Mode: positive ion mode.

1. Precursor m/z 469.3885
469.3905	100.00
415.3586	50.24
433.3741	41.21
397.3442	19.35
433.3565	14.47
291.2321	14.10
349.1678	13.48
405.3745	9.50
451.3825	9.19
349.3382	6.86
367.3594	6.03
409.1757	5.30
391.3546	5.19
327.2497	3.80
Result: Precursor loses 3 H2O to 415.3586, CH2O2 + H2O to 405.3745. No formula scored well. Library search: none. Eluted at 87 s.

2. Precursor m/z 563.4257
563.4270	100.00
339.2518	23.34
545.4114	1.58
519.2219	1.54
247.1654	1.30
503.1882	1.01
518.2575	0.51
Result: Ion formula probably C32H60NaO6+. Another ion of the same compound would help confirm this. Eluted at 106 s.

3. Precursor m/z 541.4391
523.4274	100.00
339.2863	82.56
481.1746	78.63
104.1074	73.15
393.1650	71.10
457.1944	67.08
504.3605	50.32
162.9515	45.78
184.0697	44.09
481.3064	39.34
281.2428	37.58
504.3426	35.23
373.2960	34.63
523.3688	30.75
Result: Precursor loses H2O to 523.4274. Fragments with one fitting formula: 104.1074 C5H14NO+. Often a marker: 104.1074 (choline); isomers are possible. No formula scored well. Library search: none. Eluted at 108 s.

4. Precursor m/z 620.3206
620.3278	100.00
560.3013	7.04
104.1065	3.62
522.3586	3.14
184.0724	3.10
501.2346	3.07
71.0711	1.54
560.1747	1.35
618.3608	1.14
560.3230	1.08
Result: Precursor loses C2H4O2 to 560.3013. Fragments with one fitting formula: 104.1065 C5H14NO+. Often a marker: 104.1065 (choline); isomers are possible. Tentative formulas, best first: C31H51KNO9+ (score 0.11, explains 76%). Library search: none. Eluted at 110 s.

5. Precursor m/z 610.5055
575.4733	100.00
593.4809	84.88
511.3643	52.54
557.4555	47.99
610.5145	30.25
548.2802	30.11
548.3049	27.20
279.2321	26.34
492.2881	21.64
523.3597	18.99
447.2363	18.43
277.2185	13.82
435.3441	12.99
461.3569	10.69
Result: Ion formula probably C36H68NO6+. This scan alone may not settle the call. Eluted at 117 s.

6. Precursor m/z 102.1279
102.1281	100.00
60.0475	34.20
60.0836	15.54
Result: Ion formula probably C6H16N+. Eluted at 128 s.

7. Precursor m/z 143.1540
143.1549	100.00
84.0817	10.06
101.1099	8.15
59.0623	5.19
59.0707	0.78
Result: Likely formula C8H18N2 ([M+H]+, ion C8H19N2+). Eluted at 129 s.

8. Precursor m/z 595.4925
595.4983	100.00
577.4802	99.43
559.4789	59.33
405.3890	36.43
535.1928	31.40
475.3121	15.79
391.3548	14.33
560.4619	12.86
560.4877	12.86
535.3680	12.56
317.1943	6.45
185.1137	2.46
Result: Ion formula probably C36H67O6+. This scan alone may not settle the call. Eluted at 132 s.

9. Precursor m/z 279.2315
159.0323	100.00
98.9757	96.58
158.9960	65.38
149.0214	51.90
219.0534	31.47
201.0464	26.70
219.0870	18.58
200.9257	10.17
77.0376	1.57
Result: Ion formula probably C18H31O2+. The call may need more than this one scan. Much of the strong signal is not assigned to this ion. Eluted at 133 s.

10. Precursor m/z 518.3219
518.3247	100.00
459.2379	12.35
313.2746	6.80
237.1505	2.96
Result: Ion formula probably C24H50NNaO7P+. Eluted at 134 s.

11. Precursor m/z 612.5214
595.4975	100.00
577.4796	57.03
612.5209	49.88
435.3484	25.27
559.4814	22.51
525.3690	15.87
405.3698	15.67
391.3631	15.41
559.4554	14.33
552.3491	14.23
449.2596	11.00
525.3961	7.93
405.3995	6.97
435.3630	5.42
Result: Ion formula probably C36H70NO6+. Another ion of the same compound would help confirm this. Eluted at 137 s.

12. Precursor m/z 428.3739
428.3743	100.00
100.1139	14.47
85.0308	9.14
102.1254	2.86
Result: Ion formula probably C25H50NO4+. Eluted at 138 s.

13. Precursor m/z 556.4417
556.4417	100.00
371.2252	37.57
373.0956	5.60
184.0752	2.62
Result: Ion formula C28H62NO9+; adduct and structure open. This scan alone may not settle the call. Eluted at 139 s.

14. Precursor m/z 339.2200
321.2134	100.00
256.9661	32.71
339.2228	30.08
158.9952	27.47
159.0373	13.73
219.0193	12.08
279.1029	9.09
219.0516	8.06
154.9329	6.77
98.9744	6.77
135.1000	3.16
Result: Likely metal adduct ion. Eluted at 144 s.

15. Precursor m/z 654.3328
637.3106	100.00 = C33H51O8P2+ (loss of NH3)
581.2468	34.50 = C29H43O8P2+ (loss of C4H11N)
654.3344	34.47 = precursor
525.1829	6.41 = C25H35O8P2+
337.0285	1.14
59.0639	1.12
Result: Tentatively CC(C)(C)c1ccc(OP2(=O)OCC3(CO2)COP(=O)(Oc2ccc(C(C)(C)C)cc2C(C)(C)C)OC3)c(C(C)(C)C)c1 (C33H50O8P2, [M+NH4]+). Eluted at 153 s.
Structure candidates for C33H50O8P2 [M+NH4]+, most likely first: CC(C)(C)c1ccc(OP2(=O)OCC3(CO2)COP(=O)(Oc2ccc(C(C)(C)C)cc2C(C)(C)C)OC3)c(C(C)(C)C)c1, p=0.63 | none of these, p=0.37

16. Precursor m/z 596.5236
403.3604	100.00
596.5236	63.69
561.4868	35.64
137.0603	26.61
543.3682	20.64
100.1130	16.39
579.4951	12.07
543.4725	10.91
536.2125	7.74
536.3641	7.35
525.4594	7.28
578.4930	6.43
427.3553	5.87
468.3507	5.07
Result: Precursor loses H2O + NH3 to 561.4868. Fragments with one fitting formula: 100.1130 C6H14N+. No formula scored well. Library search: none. Eluted at 157 s.

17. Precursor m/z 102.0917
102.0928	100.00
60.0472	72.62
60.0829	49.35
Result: Ion formula probably C5H12NO+. Eluted at 159 s.

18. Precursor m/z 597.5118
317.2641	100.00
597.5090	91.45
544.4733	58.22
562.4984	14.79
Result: Ion formula probably C36H69O6+. Another ion of the same compound would help confirm this. Eluted at 168 s.

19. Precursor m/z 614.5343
317.2698	100.00 = C18H37O4+
281.2486	42.94 = C18H33O2+
579.4887	32.35
299.2560	30.37
579.5165	24.66
597.5115	20.34 = C36H69O6+ (loss of NH3)
263.2343	15.58
532.3804	8.86
239.1993	7.92
245.2256	6.02 = C18H29+
95.0880	4.99
155.1530	4.78
597.4843	4.69
193.1608	1.78
Result: Likely formula C36H68O6 ([M+NH4]+, ion C36H72NO6+). Eluted at 168 s.

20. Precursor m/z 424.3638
239.1505	100.00 = C10H23O6+
424.3617	50.83 = precursor
133.0839	12.30
407.3407	10.77
89.0596	5.03
Result: Tentatively Laureth-5, CCCCCCCCCCCCOCCOCCOCCOCCOCCO or a related isomer (C22H46O6, [M+NH4]+). Eluted at 173 s.
Structure candidates for C22H46O6 [M+NH4]+, most likely first: Laureth-5, CCCCCCCCCCCCOCCOCCOCCOCCOCCO, p=0.67 | CCCCCCCCCCC(C)OCCOCCOCCOCCOCCO, p=0.12 | none of these, p=0.21

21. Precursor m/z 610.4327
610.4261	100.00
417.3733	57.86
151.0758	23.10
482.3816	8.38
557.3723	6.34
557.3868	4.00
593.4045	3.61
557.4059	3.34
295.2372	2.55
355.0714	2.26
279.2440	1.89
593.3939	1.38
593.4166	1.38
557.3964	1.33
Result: No formula scored well. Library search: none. Eluted at 174 s.

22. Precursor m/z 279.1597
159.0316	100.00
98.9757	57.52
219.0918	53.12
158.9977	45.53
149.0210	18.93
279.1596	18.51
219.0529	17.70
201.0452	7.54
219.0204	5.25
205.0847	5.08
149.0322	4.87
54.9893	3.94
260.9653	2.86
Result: Likely calcium adduct ion: CaC10H27N2O4+. Eluted at 175 s.

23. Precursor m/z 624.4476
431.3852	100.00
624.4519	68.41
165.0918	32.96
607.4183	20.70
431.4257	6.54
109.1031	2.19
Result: Likely formula C35H58O8 ([M+NH4]+, ion C35H62NO8+). Eluted at 184 s.

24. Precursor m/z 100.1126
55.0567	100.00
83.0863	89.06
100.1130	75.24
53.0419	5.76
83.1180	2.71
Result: Ion formula C6H14N+; adduct and structure open. Eluted at 185 s.

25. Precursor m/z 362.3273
327.2882	100.00 = C20H39O3+ (loss of H2O + NH3)
345.2978	65.33
362.3279	20.72 = precursor
253.2523	20.37 = C17H33O+
283.2599	10.08
271.2635	4.22 = C17H35O2+ (loss of C3H9NO2)
123.1173	2.84
283.2771	2.69
83.0891	2.33
57.0723	2.18
151.1540	1.57
81.0697	1.44
71.0865	1.08
Result: Probably MG 17:0, C20H40O4, as [M+NH4]+. Eluted at 185 s.

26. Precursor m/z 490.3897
490.3881	100.00 = precursor
100.1115	12.10 = C6H14N+
100.1190	7.89
488.8131	3.73
83.0852	1.54 = C6H11+
55.0684	0.63
Result: Ion formula probably C30H52NO4+. Eluted at 186 s.

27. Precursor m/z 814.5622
814.5650	100.00 = precursor
184.0749	19.02 = C12H10NO+
796.5615	13.18
754.3741	3.50
Result: Ion formula probably C44H81NO10P+. Eluted at 187 s.

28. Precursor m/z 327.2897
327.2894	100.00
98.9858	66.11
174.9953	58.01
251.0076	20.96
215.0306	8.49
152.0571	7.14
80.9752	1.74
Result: Ion formula probably C20H39O3+. Another ion of the same compound would help confirm this. Eluted at 187 s.

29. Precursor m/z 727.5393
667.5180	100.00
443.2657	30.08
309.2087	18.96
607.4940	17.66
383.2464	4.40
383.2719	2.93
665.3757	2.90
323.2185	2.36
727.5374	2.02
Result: Precursor loses C2H4O2 to 667.5180. Tentative formulas, best first: C40H76N2O7P+ (score 0.24, explains 95%). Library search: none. Eluted at 192 s.

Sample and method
Run type: pooled QC
Method: positive mode
Dataset: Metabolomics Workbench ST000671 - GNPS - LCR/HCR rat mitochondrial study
Tags: Metabolomics Workbench, ST000671, MS analysis
Repository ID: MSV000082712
